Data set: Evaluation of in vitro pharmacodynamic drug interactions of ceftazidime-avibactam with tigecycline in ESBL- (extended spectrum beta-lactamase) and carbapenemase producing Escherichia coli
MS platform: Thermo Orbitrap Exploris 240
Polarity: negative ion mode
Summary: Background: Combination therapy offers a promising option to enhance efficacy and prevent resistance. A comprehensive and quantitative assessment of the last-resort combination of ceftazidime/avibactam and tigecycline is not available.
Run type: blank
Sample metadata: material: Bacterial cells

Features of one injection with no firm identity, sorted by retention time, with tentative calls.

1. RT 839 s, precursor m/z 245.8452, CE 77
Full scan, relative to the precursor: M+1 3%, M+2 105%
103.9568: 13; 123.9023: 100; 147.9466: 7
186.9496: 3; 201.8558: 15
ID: Likely inorganic or metal-containing ion.

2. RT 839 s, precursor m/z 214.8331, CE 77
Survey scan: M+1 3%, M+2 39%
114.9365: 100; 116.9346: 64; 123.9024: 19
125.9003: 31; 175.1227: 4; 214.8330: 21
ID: Likely inorganic or metal-containing ion.

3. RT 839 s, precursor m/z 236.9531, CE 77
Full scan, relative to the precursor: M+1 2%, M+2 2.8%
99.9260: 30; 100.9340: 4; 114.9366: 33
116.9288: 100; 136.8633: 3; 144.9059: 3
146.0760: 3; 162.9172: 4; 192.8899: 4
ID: Likely inorganic or metal-containing ion. A better scan would help confirm this.

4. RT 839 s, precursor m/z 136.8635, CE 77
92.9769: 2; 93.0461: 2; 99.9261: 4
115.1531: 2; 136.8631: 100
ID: Likely inorganic or metal-containing ion. A better scan would help confirm this.

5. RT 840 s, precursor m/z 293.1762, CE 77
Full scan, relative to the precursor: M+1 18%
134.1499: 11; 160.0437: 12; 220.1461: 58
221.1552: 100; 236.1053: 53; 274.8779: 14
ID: Candidate ion formulas, none certain: C17H25O4- (70% of fragment height). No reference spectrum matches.

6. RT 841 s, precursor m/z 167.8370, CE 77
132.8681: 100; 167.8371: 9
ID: Likely inorganic or metal-containing ion.

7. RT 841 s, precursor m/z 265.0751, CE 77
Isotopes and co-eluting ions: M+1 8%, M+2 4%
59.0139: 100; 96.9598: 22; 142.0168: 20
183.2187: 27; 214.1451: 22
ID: Peaks explained: 96.9598 HO4S-, 59.0139 C2H3O2-. C10H17O6S-; most likely C10H18O6S as [M-H]-. No structure assigned.

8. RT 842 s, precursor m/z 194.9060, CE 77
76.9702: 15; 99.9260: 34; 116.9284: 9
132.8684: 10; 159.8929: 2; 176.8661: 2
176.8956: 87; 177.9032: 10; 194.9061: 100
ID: Likely inorganic or metal-containing ion.
